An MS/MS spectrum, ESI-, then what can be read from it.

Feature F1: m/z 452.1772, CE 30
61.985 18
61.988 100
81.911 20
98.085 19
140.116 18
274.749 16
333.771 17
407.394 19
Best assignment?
Ranked ion formulas (unconfirmed): C18H30NO12-, score 0.15. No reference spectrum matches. tR 0.1 min.

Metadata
Species: Caenorhabditis elegans
Mass spectrometer: Thermo Orbitrap ID-X Tribrid
Sample: time: day 1 adult; medium: NGM plates with OP50, 51 mM NaCl; genotype: wild type; material: whole worms (day 1 adults); method: negative mode lipidomics, C18; chromatography: Reversed phase; Thermo Accucore Vanquish C18+ UHPLC (100 x 2.1mm, 1.5um)
Project: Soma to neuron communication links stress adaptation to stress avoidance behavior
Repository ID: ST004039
